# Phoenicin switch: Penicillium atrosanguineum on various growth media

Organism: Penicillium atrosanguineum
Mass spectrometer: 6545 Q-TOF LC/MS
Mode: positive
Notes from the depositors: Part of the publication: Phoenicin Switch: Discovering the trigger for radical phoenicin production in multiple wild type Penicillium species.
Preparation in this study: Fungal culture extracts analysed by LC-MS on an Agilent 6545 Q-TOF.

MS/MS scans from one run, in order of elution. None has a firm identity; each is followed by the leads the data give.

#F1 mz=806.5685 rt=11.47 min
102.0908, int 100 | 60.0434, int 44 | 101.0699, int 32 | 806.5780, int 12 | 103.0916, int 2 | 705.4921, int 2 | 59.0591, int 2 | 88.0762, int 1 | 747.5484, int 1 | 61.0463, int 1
By mass alone: 101.0699 C4H9N2O+, 60.0434 C2H6NO+. No confident formula. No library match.

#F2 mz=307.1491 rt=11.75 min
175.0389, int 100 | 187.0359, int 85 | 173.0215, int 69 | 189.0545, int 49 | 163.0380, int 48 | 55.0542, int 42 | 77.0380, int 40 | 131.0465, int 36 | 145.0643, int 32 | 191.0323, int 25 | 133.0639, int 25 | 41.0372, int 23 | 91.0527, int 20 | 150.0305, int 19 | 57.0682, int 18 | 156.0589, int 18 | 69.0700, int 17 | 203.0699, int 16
By mass alone: 77.0380 C6H5+, 69.0700 C5H9+, 55.0542 C4H7+. No confident formula. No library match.

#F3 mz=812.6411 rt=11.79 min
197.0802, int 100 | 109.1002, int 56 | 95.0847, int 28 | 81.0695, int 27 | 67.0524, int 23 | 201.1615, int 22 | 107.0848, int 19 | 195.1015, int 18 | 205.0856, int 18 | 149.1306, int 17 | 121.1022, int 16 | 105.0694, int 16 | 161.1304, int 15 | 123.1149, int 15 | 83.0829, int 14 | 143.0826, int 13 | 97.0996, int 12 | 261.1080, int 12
By mass alone: 107.0848 C8H11+, 105.0694 C8H9+, 95.0847 C7H11+, 81.0695 C6H9+. No confident formula. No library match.

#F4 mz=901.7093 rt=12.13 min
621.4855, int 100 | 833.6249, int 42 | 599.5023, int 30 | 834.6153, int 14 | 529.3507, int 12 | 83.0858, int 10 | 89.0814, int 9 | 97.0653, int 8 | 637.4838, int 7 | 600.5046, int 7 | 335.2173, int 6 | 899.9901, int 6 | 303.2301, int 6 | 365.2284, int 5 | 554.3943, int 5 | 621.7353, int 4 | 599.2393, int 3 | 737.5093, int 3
By mass alone: 97.0653 C6H9O+, 83.0858 C6H11+. No confident formula. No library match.

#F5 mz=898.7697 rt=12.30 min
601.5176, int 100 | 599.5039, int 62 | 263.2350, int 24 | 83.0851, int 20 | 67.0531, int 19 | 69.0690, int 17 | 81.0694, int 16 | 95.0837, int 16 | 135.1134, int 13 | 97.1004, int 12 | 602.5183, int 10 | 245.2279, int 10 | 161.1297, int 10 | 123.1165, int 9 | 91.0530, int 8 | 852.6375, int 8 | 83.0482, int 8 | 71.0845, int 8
Best ion formula, uncertain: C57H102NO6+.

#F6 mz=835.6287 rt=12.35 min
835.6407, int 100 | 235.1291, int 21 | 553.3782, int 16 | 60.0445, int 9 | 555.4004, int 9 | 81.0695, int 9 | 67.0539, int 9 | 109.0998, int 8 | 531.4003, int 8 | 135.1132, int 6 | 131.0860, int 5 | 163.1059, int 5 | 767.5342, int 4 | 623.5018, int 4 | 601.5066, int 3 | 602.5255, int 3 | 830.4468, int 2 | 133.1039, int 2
By mass alone: 131.0860 C10H11+, 81.0695 C6H9+, 67.0539 C5H7+, 60.0445 C2H6NO+. No confident formula. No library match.

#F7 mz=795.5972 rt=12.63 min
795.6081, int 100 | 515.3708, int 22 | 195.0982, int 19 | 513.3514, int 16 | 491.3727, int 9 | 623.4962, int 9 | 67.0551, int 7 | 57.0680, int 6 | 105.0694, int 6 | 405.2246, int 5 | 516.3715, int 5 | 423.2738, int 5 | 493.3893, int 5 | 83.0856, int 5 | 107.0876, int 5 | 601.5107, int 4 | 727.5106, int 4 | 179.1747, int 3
By mass alone: 105.0694 C8H9+, 83.0856 C6H11+, 67.0551 C5H7+. No confident formula. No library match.

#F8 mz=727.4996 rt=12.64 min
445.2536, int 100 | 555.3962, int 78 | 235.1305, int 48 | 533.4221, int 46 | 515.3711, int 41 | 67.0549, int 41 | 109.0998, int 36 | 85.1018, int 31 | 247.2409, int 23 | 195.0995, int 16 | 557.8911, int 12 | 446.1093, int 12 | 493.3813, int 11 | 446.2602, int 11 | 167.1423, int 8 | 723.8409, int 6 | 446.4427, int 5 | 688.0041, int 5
By mass alone: 85.1018 C6H13+, 67.0549 C5H7+. No confident formula. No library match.

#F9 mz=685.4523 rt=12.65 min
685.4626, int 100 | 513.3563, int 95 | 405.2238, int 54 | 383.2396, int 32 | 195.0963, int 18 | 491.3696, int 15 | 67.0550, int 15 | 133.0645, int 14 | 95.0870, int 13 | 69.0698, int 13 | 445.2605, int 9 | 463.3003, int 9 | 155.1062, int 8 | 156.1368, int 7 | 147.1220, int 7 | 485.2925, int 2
By mass alone: 69.0698 C5H9+, 67.0550 C5H7+. No confident formula. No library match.

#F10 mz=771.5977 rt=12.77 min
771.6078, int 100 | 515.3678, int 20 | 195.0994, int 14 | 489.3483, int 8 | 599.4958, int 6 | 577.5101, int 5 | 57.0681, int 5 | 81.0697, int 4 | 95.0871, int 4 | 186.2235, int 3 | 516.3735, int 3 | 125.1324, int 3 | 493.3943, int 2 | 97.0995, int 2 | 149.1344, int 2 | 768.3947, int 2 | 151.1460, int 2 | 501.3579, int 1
By mass alone: 125.1324 C9H17+, 81.0697 C6H9+. No confident formula. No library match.

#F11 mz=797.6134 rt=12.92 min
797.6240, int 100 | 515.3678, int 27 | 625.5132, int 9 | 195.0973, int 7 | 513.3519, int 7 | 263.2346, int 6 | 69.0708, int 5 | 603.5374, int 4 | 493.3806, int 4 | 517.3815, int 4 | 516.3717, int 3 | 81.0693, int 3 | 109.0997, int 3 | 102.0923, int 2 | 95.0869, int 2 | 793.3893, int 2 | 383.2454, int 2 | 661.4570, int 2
By mass alone: 81.0693 C6H9+, 69.0708 C5H9+. No confident formula. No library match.

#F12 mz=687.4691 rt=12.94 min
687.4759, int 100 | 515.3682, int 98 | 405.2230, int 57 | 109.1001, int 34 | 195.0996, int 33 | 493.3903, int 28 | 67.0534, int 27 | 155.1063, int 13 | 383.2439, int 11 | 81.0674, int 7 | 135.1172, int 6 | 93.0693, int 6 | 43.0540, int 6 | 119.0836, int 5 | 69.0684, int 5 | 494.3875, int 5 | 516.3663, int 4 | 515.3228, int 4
By mass alone: 135.1172 C10H15+, 93.0693 C7H9+, 43.0540 C3H7+. No confident formula. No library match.

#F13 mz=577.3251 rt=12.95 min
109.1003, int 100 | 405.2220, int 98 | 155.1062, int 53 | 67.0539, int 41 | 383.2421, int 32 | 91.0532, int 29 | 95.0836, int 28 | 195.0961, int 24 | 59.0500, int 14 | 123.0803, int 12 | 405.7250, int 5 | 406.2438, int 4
By mass alone: 109.1003 C8H13+, 67.0539 C5H7+, 59.0500 C3H7O+. No confident formula. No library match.

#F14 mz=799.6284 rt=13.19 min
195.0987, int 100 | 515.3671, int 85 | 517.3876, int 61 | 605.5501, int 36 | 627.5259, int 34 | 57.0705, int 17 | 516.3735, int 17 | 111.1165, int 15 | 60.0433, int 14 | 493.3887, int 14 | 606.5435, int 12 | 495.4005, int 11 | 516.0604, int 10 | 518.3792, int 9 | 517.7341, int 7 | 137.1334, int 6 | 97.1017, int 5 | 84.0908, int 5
By mass alone: 111.1165 C8H15+, 97.1017 C7H13+, 60.0433 C2H6NO+, 57.0705 C4H9+. No confident formula. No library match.

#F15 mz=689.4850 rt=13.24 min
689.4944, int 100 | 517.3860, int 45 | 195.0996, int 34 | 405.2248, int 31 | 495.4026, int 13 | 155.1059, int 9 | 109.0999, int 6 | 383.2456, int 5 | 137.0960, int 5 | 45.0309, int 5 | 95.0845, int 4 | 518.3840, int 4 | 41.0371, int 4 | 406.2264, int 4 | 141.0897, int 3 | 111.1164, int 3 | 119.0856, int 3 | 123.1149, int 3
By mass alone: 119.0856 C9H11+, 111.1164 C8H15+. No confident formula. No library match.

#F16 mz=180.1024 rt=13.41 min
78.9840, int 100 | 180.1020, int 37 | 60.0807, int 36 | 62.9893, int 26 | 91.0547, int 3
Best ion formula, uncertain: C10H14NO2+. This scan alone may not settle the call. Some main peaks are unassigned, so the spectrum may be mixed.

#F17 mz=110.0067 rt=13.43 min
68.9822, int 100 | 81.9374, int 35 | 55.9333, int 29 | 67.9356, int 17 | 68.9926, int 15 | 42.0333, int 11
Likely inorganic or metal-containing ion. This scan alone may not settle the call.

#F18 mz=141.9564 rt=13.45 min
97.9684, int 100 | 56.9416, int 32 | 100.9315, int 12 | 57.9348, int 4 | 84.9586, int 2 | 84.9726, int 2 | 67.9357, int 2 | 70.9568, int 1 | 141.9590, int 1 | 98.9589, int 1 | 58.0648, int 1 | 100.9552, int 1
Likely inorganic or metal-containing ion.

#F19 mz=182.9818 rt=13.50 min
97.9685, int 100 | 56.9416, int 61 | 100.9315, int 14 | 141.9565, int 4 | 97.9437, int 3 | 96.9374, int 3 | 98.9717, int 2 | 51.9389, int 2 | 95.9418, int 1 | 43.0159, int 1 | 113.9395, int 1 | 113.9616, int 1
Likely inorganic or metal-containing ion.

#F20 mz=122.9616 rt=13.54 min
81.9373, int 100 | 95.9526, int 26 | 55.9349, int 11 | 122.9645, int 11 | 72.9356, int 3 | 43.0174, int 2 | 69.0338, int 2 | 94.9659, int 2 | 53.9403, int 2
Likely inorganic or metal-containing ion.

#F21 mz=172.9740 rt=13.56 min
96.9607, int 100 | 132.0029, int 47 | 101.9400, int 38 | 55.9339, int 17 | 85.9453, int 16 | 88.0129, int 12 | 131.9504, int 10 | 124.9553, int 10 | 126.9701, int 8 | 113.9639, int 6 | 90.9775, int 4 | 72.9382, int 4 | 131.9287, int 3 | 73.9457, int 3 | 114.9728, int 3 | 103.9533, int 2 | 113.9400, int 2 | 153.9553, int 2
Likely inorganic or metal-containing ion.

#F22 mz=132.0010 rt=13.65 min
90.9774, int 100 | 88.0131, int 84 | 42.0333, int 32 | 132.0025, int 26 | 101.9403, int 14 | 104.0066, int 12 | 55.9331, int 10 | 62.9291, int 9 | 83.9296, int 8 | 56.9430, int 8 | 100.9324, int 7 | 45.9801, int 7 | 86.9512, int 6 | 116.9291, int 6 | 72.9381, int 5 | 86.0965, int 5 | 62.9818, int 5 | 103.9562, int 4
Likely inorganic or metal-containing ion. This scan alone may not settle the call.

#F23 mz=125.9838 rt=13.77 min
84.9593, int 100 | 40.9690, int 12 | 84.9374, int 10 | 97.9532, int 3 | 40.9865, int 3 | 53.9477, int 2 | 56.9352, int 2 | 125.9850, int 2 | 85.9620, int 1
Likely inorganic or metal-containing ion.

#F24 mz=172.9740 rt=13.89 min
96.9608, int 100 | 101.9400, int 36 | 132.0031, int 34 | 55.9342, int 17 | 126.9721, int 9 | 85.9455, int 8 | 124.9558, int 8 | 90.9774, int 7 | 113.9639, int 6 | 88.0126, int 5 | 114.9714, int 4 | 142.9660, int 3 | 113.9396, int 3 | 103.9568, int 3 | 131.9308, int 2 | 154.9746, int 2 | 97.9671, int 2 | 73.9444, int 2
Likely inorganic or metal-containing ion.

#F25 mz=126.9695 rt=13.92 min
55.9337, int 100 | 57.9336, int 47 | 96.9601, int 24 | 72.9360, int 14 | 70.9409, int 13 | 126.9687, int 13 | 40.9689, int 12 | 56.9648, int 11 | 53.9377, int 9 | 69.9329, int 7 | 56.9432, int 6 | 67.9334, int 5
Likely inorganic or metal-containing ion.
